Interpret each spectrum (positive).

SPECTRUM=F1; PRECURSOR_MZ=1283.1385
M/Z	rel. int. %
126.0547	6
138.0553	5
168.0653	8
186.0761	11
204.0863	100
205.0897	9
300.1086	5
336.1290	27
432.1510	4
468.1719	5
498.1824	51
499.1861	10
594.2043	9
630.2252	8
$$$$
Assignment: By mass alone: 168.0653 C8H10NO3+, 126.0547 C6H8NO2+. Formula: undetermined. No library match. Eluted at 7.4 min.

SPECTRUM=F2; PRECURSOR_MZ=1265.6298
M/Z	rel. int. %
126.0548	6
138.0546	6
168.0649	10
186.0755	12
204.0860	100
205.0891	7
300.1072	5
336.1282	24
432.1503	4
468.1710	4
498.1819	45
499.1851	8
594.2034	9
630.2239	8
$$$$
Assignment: By mass alone: 138.0546 C7H8NO2+, 126.0548 C6H8NO2+. Formula: undetermined. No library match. Eluted at 7.4 min.

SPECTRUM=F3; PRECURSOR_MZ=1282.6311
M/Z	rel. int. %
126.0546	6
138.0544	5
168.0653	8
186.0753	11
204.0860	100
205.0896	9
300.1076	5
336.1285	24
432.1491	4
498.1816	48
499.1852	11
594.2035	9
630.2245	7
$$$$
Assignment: By mass alone: 168.0653 C8H10NO3+, 126.0546 C6H8NO2+. Formula: undetermined. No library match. Eluted at 7.5 min.

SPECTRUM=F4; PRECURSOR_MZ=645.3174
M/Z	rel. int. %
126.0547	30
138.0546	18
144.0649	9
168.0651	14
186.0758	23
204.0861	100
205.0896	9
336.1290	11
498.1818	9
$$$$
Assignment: By mass alone: 168.0651 C8H10NO3+, 144.0649 C6H10NO3+, 138.0546 C7H8NO2+, 126.0547 C6H8NO2+. Formula: undetermined. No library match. Eluted at 7.6 min.

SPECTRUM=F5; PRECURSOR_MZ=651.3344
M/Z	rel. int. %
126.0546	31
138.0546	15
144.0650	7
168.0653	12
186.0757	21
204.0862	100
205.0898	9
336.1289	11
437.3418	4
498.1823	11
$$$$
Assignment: By mass alone: 168.0653 C8H10NO3+, 144.0650 C6H10NO3+, 138.0546 C7H8NO2+, 126.0546 C6H8NO2+. Formula: undetermined. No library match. Eluted at 7.6 min.

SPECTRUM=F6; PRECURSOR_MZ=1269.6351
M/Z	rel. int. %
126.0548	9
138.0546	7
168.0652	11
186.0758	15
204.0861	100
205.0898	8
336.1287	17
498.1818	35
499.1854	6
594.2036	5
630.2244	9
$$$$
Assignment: Tentatively sarasinoside A3, CC(=O)NC1C(OC2COC(OC3CCC4(C)C5=C(CCC4C3(C)C)C3=CCC(C(C)CC(=O)C=C(C)C)C3(C)CC5)C(OC3OC(COC4OC(CO)C(O)C(O)C4OC4OC(CO)C(O)C(O)C4O)C(O)C(O)C3NC(C)=O)C2O)OC(CO)C(O)C1O or a related isomer (C62H98N2O26, [M+H-H2O]+). Eluted at 7.6 min.
Assigned peaks: 126.0548 C6H8NO2+; 138.0546 C7H8NO2+; 168.0652 C8H10NO3+; 186.0758 C8H12NO4+; 204.0861 C8H14NO5+; 336.1287 C13H22NO9+

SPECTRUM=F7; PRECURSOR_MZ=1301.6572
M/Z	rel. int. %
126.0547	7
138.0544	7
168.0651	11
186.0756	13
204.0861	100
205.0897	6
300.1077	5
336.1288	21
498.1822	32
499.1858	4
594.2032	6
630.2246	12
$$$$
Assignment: By mass alone: 168.0651 C8H10NO3+, 126.0547 C6H8NO2+. Formula: undetermined. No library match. Eluted at 7.6 min.

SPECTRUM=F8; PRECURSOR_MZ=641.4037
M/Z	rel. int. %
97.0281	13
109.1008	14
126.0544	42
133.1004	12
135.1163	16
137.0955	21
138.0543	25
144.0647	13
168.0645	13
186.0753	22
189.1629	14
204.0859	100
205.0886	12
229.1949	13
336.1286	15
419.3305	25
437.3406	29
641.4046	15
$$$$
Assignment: Ion formula C38H57O8+; adduct and structure open. This ion alone may not settle the call. Some main peaks are unassigned, so the spectrum may be mixed. Eluted at 7.7 min.

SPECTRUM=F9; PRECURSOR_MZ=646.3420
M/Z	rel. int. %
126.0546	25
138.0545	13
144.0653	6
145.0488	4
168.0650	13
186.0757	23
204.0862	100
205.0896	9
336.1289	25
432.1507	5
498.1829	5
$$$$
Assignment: By mass alone: 144.0653 C6H10NO3+, 126.0546 C6H8NO2+. Formula: undetermined. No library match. Eluted at 7.8 min.

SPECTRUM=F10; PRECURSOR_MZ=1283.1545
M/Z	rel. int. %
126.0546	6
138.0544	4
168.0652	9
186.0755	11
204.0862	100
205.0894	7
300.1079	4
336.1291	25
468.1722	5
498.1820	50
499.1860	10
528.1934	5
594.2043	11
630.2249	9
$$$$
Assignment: By mass alone: 168.0652 C8H10NO3+, 126.0546 C6H8NO2+. Formula: undetermined. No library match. Eluted at 7.8 min.

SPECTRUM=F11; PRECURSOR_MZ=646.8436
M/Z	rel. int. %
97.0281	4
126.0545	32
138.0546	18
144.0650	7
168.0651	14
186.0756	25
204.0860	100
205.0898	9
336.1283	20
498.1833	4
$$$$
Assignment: By mass alone: 168.0651 C8H10NO3+, 144.0650 C6H10NO3+, 138.0546 C7H8NO2+. Formula: undetermined. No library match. Eluted at 7.8 min.

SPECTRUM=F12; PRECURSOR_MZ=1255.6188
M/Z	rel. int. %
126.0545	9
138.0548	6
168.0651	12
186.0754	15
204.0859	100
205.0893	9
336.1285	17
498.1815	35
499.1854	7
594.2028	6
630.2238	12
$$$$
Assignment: Tentatively Sarasinoside M2, CC(=O)NC1C(OC2COC(OC3CCC4(C)C5=CCC6(C)C(=C(CCC4C3(C)C)O5)CCC6C(C)CC(=O)C=C(C)C)C(OC3OC(COC4OCC(O)C(O)C4OC4OC(CO)C(O)C(O)C4O)C(O)C(O)C3NC(C)=O)C2O)OC(CO)C(O)C1O or a related isomer (C61H96N2O26, [M+H-H2O]+). Eluted at 7.9 min.
Assigned peaks: 126.0545 C6H8NO2+; 138.0548 C7H8NO2+; 168.0651 C8H10NO3+; 186.0754 C8H12NO4+; 204.0859 C8H14NO5+; 336.1285 C13H22NO9+

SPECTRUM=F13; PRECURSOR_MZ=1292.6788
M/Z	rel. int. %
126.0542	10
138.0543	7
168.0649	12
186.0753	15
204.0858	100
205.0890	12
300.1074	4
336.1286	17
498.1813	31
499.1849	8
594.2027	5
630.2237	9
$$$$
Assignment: Ion formula C62H103N2O26+; adduct and structure open. The selected precursor is its M+1 isotope peak. Eluted at 7.9 min.

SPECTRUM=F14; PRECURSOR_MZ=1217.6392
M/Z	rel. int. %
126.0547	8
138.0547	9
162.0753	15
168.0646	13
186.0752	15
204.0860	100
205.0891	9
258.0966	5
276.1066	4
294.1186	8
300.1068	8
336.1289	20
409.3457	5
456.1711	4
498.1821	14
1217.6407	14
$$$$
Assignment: By mass alone: 138.0547 C7H8NO2+, 126.0547 C6H8NO2+. Formula: undetermined. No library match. Eluted at 7.9 min.

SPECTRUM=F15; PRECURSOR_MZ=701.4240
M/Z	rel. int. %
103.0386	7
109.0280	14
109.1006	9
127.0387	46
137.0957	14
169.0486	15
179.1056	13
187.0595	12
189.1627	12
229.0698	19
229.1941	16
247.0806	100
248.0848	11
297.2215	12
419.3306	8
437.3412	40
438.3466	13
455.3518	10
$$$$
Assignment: C40H61O10+; most likely C40H60O10 as [M+H]+. No structure assigned. Eluted at 7.9 min.
Assigned peaks: 103.0386 C4H7O3+; 109.0280 C6H5O2+; 109.1006 C8H13+; 127.0387 C6H7O3+; 137.0957 C9H13O+; 169.0486 C8H9O4+; 179.1056 C11H15O2+; 187.0595 C8H11O5+; 189.1627 C14H21+; 229.0698 C10H13O6+; 229.1941 C17H25+; 247.0806 C10H15O7+; 297.2215 C21H29O+; 419.3306 C30H43O+; 437.3412 C30H45O2+; 455.3518 C30H47O3+

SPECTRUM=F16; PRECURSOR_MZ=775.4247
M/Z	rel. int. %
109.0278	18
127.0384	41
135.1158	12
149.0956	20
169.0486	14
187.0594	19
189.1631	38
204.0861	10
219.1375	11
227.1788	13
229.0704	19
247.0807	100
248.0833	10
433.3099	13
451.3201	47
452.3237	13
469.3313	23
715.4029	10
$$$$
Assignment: C42H63O13+; most likely C42H62O13 as [M+H]+. No structure assigned. Eluted at 8.0 min.
Assigned peaks: 109.0278 C6H5O2+; 127.0384 C6H7O3+; 135.1158 C10H15+; 149.0956 C10H13O+; 169.0486 C8H9O4+; 187.0594 C8H11O5+; 189.1631 C14H21+; 219.1375 C14H19O2+; 227.1788 C17H23+; 229.0704 C10H13O6+; 247.0807 C10H15O7+; 433.3099 C30H41O2+; 451.3201 C30H43O3+; 469.3313 C30H45O4+; 715.4029 C40H59O11+ (C2H4O2 lost)

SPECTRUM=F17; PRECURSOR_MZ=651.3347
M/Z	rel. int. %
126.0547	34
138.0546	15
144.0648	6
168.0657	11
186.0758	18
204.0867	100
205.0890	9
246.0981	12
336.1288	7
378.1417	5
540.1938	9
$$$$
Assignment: By mass alone: 168.0657 C8H10NO3+, 144.0648 C6H10NO3+, 138.0546 C7H8NO2+, 126.0547 C6H8NO2+. Formula: undetermined. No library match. Eluted at 8.3 min.

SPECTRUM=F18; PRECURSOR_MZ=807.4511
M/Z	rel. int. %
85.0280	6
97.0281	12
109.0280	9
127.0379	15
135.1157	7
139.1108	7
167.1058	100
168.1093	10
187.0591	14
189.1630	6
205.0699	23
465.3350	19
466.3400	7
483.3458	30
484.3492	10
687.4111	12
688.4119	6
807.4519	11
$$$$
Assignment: Best ion formula, uncertain: C43H67O14+. Eluted at 8.5 min.
Assigned peaks: 85.0280 C4H5O2+; 97.0281 C5H5O2+; 109.0280 C6H5O2+; 127.0379 C6H7O3+; 135.1157 C10H15+; 139.1108 C9H15O+; 167.1058 C10H15O2+; 187.0591 C8H11O5+; 189.1630 C14H21+; 205.0699 C8H13O6+; 465.3350 C31H45O3+; 483.3458 C31H47O4+; 687.4111 C39H59O10+; 807.4519 C43H67O14+ precursor

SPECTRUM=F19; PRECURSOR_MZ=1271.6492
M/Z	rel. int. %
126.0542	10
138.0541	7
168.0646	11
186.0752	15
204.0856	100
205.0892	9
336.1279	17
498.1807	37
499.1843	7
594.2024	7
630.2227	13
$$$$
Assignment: Likely Sarasinoside A1, CC(=O)NC1C(OC2COC(OC3CCC4(C)C5=C(CCC4C3(C)C)C3CCC(C(C)CC(=O)C=C(C)C)C3(C)CC5)C(OC3OC(COC4OC(CO)C(O)C(O)C4OC4OC(CO)C(O)C(O)C4O)C(O)C(O)C3NC(C)=O)C2O)OC(CO)C(O)C1O or a close isomer (C62H100N2O26, [M+H-H2O]+). Eluted at 8.5 min.
Assigned peaks: 126.0542 C6H8NO2+; 138.0541 C7H8NO2+; 168.0646 C8H10NO3+; 186.0752 C8H12NO4+; 204.0856 C8H14NO5+; 336.1279 C13H22NO9+; 498.1807 C19H32NO14+

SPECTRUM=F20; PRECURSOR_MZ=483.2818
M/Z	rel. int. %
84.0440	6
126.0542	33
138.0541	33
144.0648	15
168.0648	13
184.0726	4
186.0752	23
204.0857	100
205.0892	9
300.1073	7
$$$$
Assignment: By mass alone: 144.0648 C6H10NO3+, 84.0440 C4H6NO+. Formula: undetermined. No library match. Eluted at 8.5 min.

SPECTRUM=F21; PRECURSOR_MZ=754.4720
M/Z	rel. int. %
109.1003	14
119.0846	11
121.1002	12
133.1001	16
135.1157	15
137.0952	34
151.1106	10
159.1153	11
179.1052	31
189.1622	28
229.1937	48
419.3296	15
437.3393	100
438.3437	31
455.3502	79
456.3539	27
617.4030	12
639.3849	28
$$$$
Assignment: Tentatively CC(=O)OC(C=C(C)C(O)CC1C(C)=CCC(=O)C1(C)C)CC=C(C)CCC1C(C)(OC(C)=O)CCC(OC2OC(CO)C(O)C(O)C2O)C1(C)C or a related isomer (C40H64O12, [M+NH4]+). Class: Prenol lipids. Eluted at 8.6 min.
Structure candidates for C40H64O12 [M+NH4]+, most likely first: CC(=O)OC(C=C(C)C(O)CC1C(C)=CCC(=O)C1(C)C)CC=C(C)CCC1C(C)(OC(C)=O)CCC(OC2OC(CO)C(O)C(O)C2O)C1(C)C, p=0.19; pouoside B, CC(=O)OC(CC1C(C)=CCC(=O)C1(C)C)C(C)=CC(O)CC=C(C)CCC1C(C)(OC(C)=O)CCC(OC2OC(CO)C(O)C(O)C2O)C1(C)C, p=0.06; not listed, p=0.75
Assigned peaks: 109.1003 C8H13+; 119.0846 C9H11+; 121.1002 C9H13+; 133.1001 C10H13+; 135.1157 C10H15+; 137.0952 C9H13O+; 151.1106 C10H15O+; 179.1052 C11H15O2+; 189.1622 C14H21+; 229.1937 C17H25+; 437.3393 C30H45O2+; 455.3502 C30H47O3+; 617.4030 C36H57O8+; 639.3849 C38H55O8+

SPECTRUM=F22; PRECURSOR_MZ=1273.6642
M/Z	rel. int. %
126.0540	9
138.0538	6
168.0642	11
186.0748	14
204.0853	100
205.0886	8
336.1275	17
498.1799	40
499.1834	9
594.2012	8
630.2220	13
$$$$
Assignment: Likely Sarasinoside A1, CC(=O)NC1C(OC2COC(OC3CCC4(C)C5=C(CCC4C3(C)C)C3CCC(C(C)CC(=O)C=C(C)C)C3(C)CC5)C(OC3OC(COC4OC(CO)C(O)C(O)C4OC4OC(CO)C(O)C(O)C4O)C(O)C(O)C3NC(C)=O)C2O)OC(CO)C(O)C1O or a close isomer (C62H100N2O26, [M+H-H2O]+). The selected precursor is its M+2 isotope peak. Eluted at 8.6 min.

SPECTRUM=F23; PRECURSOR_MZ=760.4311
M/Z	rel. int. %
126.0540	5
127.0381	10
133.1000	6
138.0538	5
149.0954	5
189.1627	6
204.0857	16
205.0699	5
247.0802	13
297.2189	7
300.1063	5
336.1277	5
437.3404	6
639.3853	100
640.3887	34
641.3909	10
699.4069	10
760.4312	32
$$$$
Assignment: C40H64NaO12+; most likely C40H64O12 as [M+Na]+. No structure assigned. The selected precursor is its M+1 isotope peak. Eluted at 8.6 min.

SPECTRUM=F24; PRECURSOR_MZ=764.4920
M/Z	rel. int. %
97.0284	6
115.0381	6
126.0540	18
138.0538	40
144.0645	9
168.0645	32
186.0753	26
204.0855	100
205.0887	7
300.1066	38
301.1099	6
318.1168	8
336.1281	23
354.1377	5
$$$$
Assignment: Best ion formula, uncertain: C42H70NO11+. Eluted at 8.7 min.
Assigned peaks: 97.0284 C5H5O2+; 115.0381 C5H7O3+; 126.0540 C6H8NO2+; 138.0538 C7H8NO2+; 144.0645 C6H10NO3+; 168.0645 C8H10NO3+; 186.0753 C8H12NO4+; 204.0855 C8H14NO5+; 300.1066 C13H18NO7+; 318.1168 C13H20NO8+; 336.1281 C13H22NO9+; 354.1377 C13H24NO10+

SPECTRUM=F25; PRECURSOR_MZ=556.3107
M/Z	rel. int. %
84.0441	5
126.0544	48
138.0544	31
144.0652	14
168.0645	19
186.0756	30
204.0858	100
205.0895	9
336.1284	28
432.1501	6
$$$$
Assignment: Best ion formula, uncertain: C28H46NO10+. Eluted at 8.7 min.
Assigned peaks: 84.0441 C4H6NO+; 126.0544 C6H8NO2+; 138.0544 C7H8NO2+; 144.0652 C6H10NO3+; 168.0645 C8H10NO3+; 186.0756 C8H12NO4+; 204.0858 C8H14NO5+; 336.1284 C13H22NO9+

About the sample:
Species: Melophlus (sponge)
Preparation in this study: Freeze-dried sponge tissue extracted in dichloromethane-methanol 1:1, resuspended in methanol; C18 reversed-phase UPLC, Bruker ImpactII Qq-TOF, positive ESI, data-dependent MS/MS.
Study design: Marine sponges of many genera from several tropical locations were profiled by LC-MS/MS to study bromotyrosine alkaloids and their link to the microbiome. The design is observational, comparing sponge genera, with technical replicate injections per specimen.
Run details: setting: Guam; extract: dichloromethane-methanol (1:1); material: frozen sponge tissue; method: C18 reversed phase, positive ESI, Bruker ImpactII Qq-TOF
Project: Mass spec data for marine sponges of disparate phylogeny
